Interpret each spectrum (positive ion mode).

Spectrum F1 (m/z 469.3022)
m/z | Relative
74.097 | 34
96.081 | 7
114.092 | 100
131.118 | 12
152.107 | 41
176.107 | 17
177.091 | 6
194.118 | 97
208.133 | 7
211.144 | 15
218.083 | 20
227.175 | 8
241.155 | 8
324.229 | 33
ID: Small ions: 152.107 C9H14NO+, 131.118 C6H15N2O+, 114.092 C6H12NO+, 96.081 C6H10N+. Elutes at 3.5 min.

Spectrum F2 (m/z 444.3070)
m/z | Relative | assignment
74.097 | 35 | C4H12N+
114.092 | 100 | C6H12NO+
132.102 | 7 | C6H14NO2+
240.123 | 18 | C12H18NO4+
371.217 | 10 | 
ID: C22H42N3O6+; most likely C22H41N3O6 as [M+H]+. No structure assigned. A better scan would help confirm this. (p = 0.90). Elutes at 3.5 min.

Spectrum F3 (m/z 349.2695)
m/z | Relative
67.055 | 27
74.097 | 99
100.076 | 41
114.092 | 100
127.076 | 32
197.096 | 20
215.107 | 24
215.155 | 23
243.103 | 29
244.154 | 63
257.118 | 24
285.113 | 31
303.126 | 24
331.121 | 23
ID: Small ions: 127.076 C7H11O2+, 114.092 C6H12NO+, 100.076 C5H10NO+, 74.097 C4H12N+, 67.055 C5H7+. Elutes at 3.6 min.

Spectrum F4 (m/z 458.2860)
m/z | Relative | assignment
74.097 | 11 | C4H12N+
86.061 | 11 | C4H8NO+
96.081 | 9 | C6H10N+
100.076 | 10 | C5H10NO+
114.092 | 100 | C6H12NO+
115.095 | 8 | 
200.128 | 20 | C10H18NO3+
214.144 | 13 | C11H20NO3+
217.155 | 6 | C10H21N2O3+
228.159 | 18 | 
295.201 | 12 | 
313.212 | 18 | C16H29N2O4+
327.229 | 8 | C17H31N2O4+
440.274 | 4 | 
ID: C22H40N3O7+; most likely C22H39N3O7 as [M+H]+. No structure assigned. (p = 0.87). Elutes at 3.6 min.

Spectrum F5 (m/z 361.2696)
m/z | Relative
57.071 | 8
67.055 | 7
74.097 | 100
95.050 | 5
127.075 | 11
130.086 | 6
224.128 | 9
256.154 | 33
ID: Small ions: 130.086 C6H12NO2+, 127.075 C7H11O2+, 74.097 C4H12N+, 67.055 C5H7+. Elutes at 3.6 min.

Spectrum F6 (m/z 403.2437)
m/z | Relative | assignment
69.070 | 10 | C5H9+
74.097 | 8 | C4H12N+
85.065 | 34 | C5H9O+
112.076 | 17 | C6H10NO+
114.092 | 87 | C6H12NO+
127.076 | 18 | C7H11O2+
144.102 | 10 | C7H14NO2+
162.112 | 29 | C7H16NO3+
198.149 | 13 | C11H20NO2+
226.144 | 30 | C12H20NO3+
240.159 | 45 | C13H22NO3+
257.186 | 7 | C13H25N2O3+
258.170 | 100 | C13H24NO4+
385.234 | 23 | C19H33N2O6+ loss of H2O
ID: Ion formula probably C19H35N2O7+. (p = 0.57). Elutes at 3.6 min.

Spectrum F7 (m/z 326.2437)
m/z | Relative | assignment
69.070 | 10 | C5H9+
74.097 | 7 | C4H12N+
95.050 | 8 | C6H7O+
96.081 | 14 | C6H10N+
111.092 | 9 | C6H11N2+
112.076 | 40 | C6H10NO+
114.092 | 63 | C6H12NO+
131.118 | 34 | C6H15N2O+
195.121 | 10 | 
208.133 | 43 | C12H18NO2+
216.950 | 7 | 
224.176 | 22 | C12H22N3O+
225.160 | 100 | C12H21N2O2+
242.186 | 14 | 
ID: Ion formula probably C17H32N3O3+. (p = 0.79). Elutes at 3.6 min.

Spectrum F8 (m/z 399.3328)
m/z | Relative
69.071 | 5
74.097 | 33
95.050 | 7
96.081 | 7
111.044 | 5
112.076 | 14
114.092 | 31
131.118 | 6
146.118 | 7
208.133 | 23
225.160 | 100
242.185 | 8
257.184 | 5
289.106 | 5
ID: Small ions: 146.118 C7H16NO2+, 131.118 C6H15N2O+, 114.092 C6H12NO+, 112.076 C6H10NO+, 111.044 C6H7O2+, 96.081 C6H10N+, 95.050 C6H7O+, 74.097 C4H12N+. Candidate ion formulas, none certain: C21H43N4O3+ (score 0.21, explains 79%). Elutes at 3.6 min.

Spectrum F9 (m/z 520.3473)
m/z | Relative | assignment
53.066 | 2 | 
59.050 | 2 | C3H7O+
74.097 | 17 | C4H12N+
89.060 | 10 | 
114.091 | 20 | C6H12NO+
133.086 | 4 | 
163.925 | 2 | 
221.939 | 5 | 
228.158 | 14 | C10H23NNaO3+
256.885 | 3 | 
291.146 | 3 | C14H22NNaO4+•
429.264 | 3 | 
520.348 | 100 | C25H47N5NaO5+ precursor
ID: C25H47N5NaO5+; most likely C25H47N5O5 as [M+Na]+. No structure assigned. This ion alone may not settle the call. (p = 0.81). Elutes at 3.6 min.

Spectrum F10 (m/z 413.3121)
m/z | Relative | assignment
74.097 | 15 | C4H12N+
96.081 | 6 | C6H10N+
114.092 | 100 | C6H12NO+
131.118 | 12 | C6H15N2O+
210.113 | 5 | C11H16NO3+
340.223 | 23 | 
ID: Ion formula probably C21H41N4O4+. This ion alone may not settle the call. (p = 0.66). Elutes at 3.7 min.

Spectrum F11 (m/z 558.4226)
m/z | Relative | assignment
74.097 | 30 | C4H12N+
114.092 | 100 | C6H12NO+
131.118 | 6 | C6H15N2O+
221.177 | 8 | C12H21N4+
226.190 | 6 | 
227.175 | 42 | C12H23N2O2+
228.159 | 25 | 
244.202 | 12 | C12H26N3O2+
340.259 | 41 | 
341.244 | 14 | C18H33N2O4+
355.221 | 5 | 
357.287 | 5 | C18H37N4O3+
467.324 | 21 | C26H45NO6+•
485.332 | 27 | 
ID: Ion formula probably C28H56N5O6+. (p = 0.55). Elutes at 3.7 min.
Candidates for C28H52N4O6 [M+NH4]+, with the chance of each: CC(C)(C)OC(=O)CCCCC(=O)NCCCCCC(=O)NCCCCCC(=O)NCCCCCC(N)=O (in silico) 0.13 | something else 0.87

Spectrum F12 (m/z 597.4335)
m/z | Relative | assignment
96.081 | 13 | C6H10N+
114.092 | 100 | C6H12NO+
128.071 | 8 | C6H10NO2+
209.165 | 13 | C12H21N2O+
227.175 | 37 | C12H23N2O2+
228.159 | 14 | C12H22NO3+
244.202 | 9 | C12H26N3O2+
340.259 | 20 | C16H32N6O2+•
341.244 | 8 | C18H33N2O4+
357.285 | 9 | 
453.343 | 27 | 
470.369 | 11 | 
517.222 | 8 | 
597.432 | 8 | C30H57N6O6+ precursor
ID: C30H57N6O6+; most likely C30H56N6O6 as [M+H]+. No structure assigned. (p = 0.88). Elutes at 3.7 min.
Candidates for C30H56N6O6 [M+H]+, with the chance of each: NC(=O)CCCCCNC(=O)CCCCCNC(=O)CCCCCNC(=O)CCCCCNC(=O)CCCCC(N)=O (in silico) 0.19 | something else 0.81

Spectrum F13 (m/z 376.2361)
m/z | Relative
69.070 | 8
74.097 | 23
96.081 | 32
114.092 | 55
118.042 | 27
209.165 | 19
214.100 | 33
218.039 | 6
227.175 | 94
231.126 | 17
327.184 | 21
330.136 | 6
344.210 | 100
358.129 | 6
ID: Losses from the precursor: CH4O to 344.210. Small ions: 114.092 C6H12NO+, 96.081 C6H10N+, 74.097 C4H12N+, 69.070 C5H9+. Elutes at 3.7 min.

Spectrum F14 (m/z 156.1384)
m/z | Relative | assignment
55.055 | 2 | C4H7+
57.071 | 42 | C4H9+ loss of C5H9NO
58.066 | 3 | C3H8N+ loss of C6H10O
69.070 | 3 | C5H9+ loss of C4H9NO
83.086 | 8 | C6H11+ loss of C3H7NO
85.101 | 2 | C6H13+ loss of C3H5NO
86.097 | 2 | C5H12N+ loss of C4H6O
100.076 | 9 | C5H10NO+ loss of C4H8
100.112 | 2 | C6H14N+ loss of C3H4O
110.097 | 2 | C7H12N+ loss of C2H6O
111.081 | 5 | C7H11O+ loss of C2H7N
128.107 | 12 | C7H14NO+ loss of C2H4
139.075 | 2 | 
156.138 | 100 | C9H18NO+ precursor
ID: C9H18NO+; most likely C9H17NO as [M+H]+. No structure assigned. (p = 0.73). Elutes at 3.8 min.

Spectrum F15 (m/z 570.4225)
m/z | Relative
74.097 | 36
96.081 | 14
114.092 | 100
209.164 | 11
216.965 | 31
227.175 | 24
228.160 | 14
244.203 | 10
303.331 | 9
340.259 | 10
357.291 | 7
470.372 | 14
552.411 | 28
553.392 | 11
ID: Small ions: 114.092 C6H12NO+, 96.081 C6H10N+, 74.097 C4H12N+. Elutes at 3.8 min.

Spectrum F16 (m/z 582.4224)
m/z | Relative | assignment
74.097 | 24 | C4H12N+
96.081 | 14 | C6H10N+
114.092 | 100 | C6H12NO+
152.107 | 25 | C9H14NO+
194.118 | 37 | C11H16NO2+
207.150 | 14 | C12H19N2O+
209.164 | 25 | C10H19N5+•
227.176 | 17 | C12H23N2O2+
228.160 | 15 | C12H22NO3+
322.250 | 11 | C18H32N3O2+
339.228 | 32 | C16H29N5O3+•
546.402 | 24 | C30H52N5O4+ loss of 2 H2O
564.412 | 66 | C30H54N5O5+ loss of H2O
582.422 | 28 | C30H56N5O6+ precursor
ID: Ion formula probably C30H56N5O6+. (p = 0.71). Elutes at 3.8 min.

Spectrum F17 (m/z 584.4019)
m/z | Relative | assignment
74.097 | 14 | C4H12N+
96.081 | 9 | C6H10N+
114.092 | 100 | C6H12NO+
209.165 | 7 | C12H21N2O+
217.765 | 9 | 
227.175 | 26 | C12H23N2O2+
228.160 | 17 | C12H22NO3+
244.202 | 9 | C12H26N3O2+
339.277 | 5 | 
340.259 | 14 | 
341.242 | 12 | C16H31N5O3+•
357.285 | 7 | 
453.344 | 6 | C24H45N4O4+
566.392 | 5 | C29H52N5O6+ loss of H2O
ID: C29H54N5O7+; most likely C29H53N5O7 as [M+H]+. No structure assigned. (p = 0.88). Elutes at 3.9 min.
Candidates for C29H53N5O7 [M+H]+, with the chance of each: NC(=O)CCCCCNC(=O)CCCCCNC(=O)CCCCCNC(=O)CCCCCNC(=O)CCCC(=O)O (in silico) 0.19 | something else 0.81

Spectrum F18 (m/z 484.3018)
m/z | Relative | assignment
74.097 | 18 | C4H12N+
96.081 | 8 | C6H10N+
112.076 | 12 | C6H10NO+
114.092 | 100 | C6H12NO+
130.087 | 17 | C6H12NO2+
216.931 | 7 | 
225.159 | 5 | 
226.144 | 52 | C12H20NO3+
228.159 | 17 | C12H22NO3+
243.170 | 18 | C12H23N2O3+
339.228 | 73 | 
356.254 | 6 | C18H34N3O4+
466.291 | 11 | 
484.302 | 6 | C24H42N3O7+ precursor
ID: Ion formula probably C24H42N3O7+. (p = 0.55). Elutes at 3.9 min.

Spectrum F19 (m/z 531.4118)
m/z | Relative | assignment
74.097 | 18 | C4H12N+
96.081 | 17 | C6H10N+
114.092 | 100 | C6H12NO+
132.102 | 9 | C6H14NO2+
209.165 | 8 | C12H21N2O+
210.113 | 7 | C11H16NO3+
227.176 | 13 | C12H23N2O2+
228.160 | 58 | C12H22NO3+
245.184 | 22 | 
327.228 | 11 | C17H31N2O4+
341.244 | 14 | C18H33N2O4+
358.269 | 53 | 
440.312 | 93 | 
458.322 | 20 | 
ID: C27H55N4O6+; most likely C27H51N3O6 as [M+NH4]+. No structure assigned. Class: Fatty Acyls. (p = 0.88). Elutes at 3.9 min.

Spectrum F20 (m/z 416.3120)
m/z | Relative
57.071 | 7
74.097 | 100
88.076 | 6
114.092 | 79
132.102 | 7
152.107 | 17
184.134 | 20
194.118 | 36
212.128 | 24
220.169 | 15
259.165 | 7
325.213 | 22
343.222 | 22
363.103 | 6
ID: Small ions: 152.107 C9H14NO+, 132.102 C6H14NO2+, 114.092 C6H12NO+, 88.076 C4H10NO+, 74.097 C4H12N+. Candidate ion formulas, none certain: C21H42N3O5+ (score 0.36, explains 68%). Elutes at 3.9 min.

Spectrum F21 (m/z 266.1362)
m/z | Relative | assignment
114.092 | 17 | C6H12NO+
206.082 | 5 | 
220.099 | 5 | 
234.110 | 100 | C11H17NNaO3+ loss of CH4O
248.093 | 5 | 
248.129 | 5 | 
266.137 | 54 | C12H21NNaO4+ precursor
ID: Ion formula probably C12H21NNaO4+. (p = 0.62). Elutes at 3.9 min.

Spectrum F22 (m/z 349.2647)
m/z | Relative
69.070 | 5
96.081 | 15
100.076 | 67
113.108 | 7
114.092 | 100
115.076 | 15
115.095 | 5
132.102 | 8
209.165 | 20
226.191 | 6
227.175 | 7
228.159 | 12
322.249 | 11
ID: Small ions: 132.102 C6H14NO2+, 115.076 C6H11O2+, 114.092 C6H12NO+, 113.108 C6H13N2+, 100.076 C5H10NO+, 96.081 C6H10N+, 69.070 C5H9+. Elutes at 4.0 min.

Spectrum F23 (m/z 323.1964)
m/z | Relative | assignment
69.071 | 38 | C5H9+
74.097 | 20 | C4H12N+
96.045 | 18 | C5H6NO+
96.081 | 76 | C6H10N+
114.092 | 67 | C6H12NO+
164.107 | 10 | C10H14NO+
173.096 | 9 | C12H13O+
191.119 | 21 | C11H15N2O+
192.102 | 100 | C11H14NO2+
217.086 | 10 | 
228.159 | 16 | C12H22NO3+ loss of C5H5NO
231.101 | 10 | C14H15O3+ loss of C3H12N2O
233.114 | 9 | 
323.196 | 27 | C17H27N2O4+ precursor
ID: C17H27N2O4+; most likely C17H26N2O4 as [M+H]+. No structure assigned. (p = 0.83). Elutes at 4.0 min.

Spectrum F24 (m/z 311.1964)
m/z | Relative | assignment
100.076 | 24 | C5H10NO+
101.061 | 13 | C5H9O2+
114.092 | 38 | C6H12NO+
118.087 | 10 | C5H12NO2+
131.086 | 11 | C10H11+
152.107 | 100 | C9H14NO+
159.080 | 11 | C11H11O+
176.107 | 32 | C11H14NO+
177.091 | 14 | C11H13O2+
180.102 | 21 | C10H14NO2+
194.118 | 83 | C11H16NO2+
201.092 | 11 | C13H13O2+
205.085 | 12 | 
219.100 | 13 | 
ID: Ion formula probably C16H27N2O4+. (p = 0.52). Elutes at 4.0 min.

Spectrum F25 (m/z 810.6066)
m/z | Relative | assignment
96.081 | 15 | C6H10N+
114.092 | 56 | C6H12NO+
209.165 | 29 | C12H21N2O+
226.192 | 8 | C12H24N3O+
227.176 | 12 | C12H23N2O2+
228.159 | 29 | C12H22NO3+
322.249 | 17 | C18H32N3O2+
340.262 | 10 | 
341.242 | 10 | C16H31N5O3+•
453.344 | 12 | 
566.427 | 8 | 
697.518 | 10 | 
792.593 | 8 | 
810.606 | 100 | C42H80N7O8+ precursor
ID: C42H80N7O8+; most likely C42H79N7O8 as [M+H]+. No structure assigned. (p = 0.75). Elutes at 4.0 min.
Candidates for C42H79N7O8 [M+H]+, with the chance of each: NCCCCCC(=O)NCCCCCC(=O)NCCCCCC(=O)NCCCCCC(=O)NCCCCCC(=O)NCCCCCC(=O)NCCCCCC(=O)O (in silico) 0.17 | something else 0.83

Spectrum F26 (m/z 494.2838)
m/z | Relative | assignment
74.097 | 17 | C4H12N+
114.091 | 5 | C6H12NO+
222.250 | 5 | 
380.252 | 83 | 
494.284 | 100 | C23H41N3NaO7+ precursor
ID: C23H41N3NaO7+; most likely C23H41N3O7 as [M+Na]+. No structure assigned. This ion alone may not settle the call. (p = 0.86). Elutes at 4.0 min.

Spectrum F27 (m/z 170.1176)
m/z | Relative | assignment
60.082 | 8 | C3H10N+
71.086 | 7 | C5H11+ loss of C4H5NO2
72.045 | 7 | C3H6NO+ loss of C6H10O
86.061 | 12 | C4H8NO+ loss of C5H8O
92.050 | 5 | C6H6N+ loss of C3H10O2
93.058 | 6 | 
100.040 | 44 | C4H6NO2+ loss of C5H10
114.092 | 97 | C6H12NO+ loss of C3H4O
124.113 | 7 | C8H14N+ loss of CH2O2
128.951 | 12 | 
142.123 | 100 | C8H16NO+ loss of CO
146.961 | 9 | 
152.107 | 4 | C9H14NO+ loss of H2O
170.118 | 39 | C9H16NO2+ precursor
ID: Ion formula probably C9H16NO2+. A better scan would help confirm this. (p = 0.82). Elutes at 4.1 min.

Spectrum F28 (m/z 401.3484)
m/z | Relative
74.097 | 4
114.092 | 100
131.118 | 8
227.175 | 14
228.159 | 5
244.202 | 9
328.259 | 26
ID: Small ions: 131.118 C6H15N2O+, 114.092 C6H12NO+. Candidate ion formulas, none certain: C21H45N4O3+ (score 0.15, explains 62%). Elutes at 4.1 min.

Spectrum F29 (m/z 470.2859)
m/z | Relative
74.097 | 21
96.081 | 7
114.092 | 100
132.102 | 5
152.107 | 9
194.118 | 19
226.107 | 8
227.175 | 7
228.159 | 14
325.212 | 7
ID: Small ions: 152.107 C9H14NO+, 114.092 C6H12NO+, 96.081 C6H10N+, 74.097 C4H12N+. Candidate ion formulas, none certain: C23H40N3O7+ (score 0.23, explains 85%). Elutes at 4.1 min.

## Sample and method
Source given for the study: environmental samples
Acquired on: Q Exactive HF
Study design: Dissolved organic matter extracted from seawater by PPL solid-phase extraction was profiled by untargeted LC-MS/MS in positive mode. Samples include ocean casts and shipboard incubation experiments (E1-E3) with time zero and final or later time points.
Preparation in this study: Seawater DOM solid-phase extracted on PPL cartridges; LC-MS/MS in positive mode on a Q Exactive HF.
Sample: extract: PPL solid-phase extraction; setting: incubation experiment E1; method: LC-MS/MS positive mode, Q Exactive HF; material: seawater dissolved organic matter
Data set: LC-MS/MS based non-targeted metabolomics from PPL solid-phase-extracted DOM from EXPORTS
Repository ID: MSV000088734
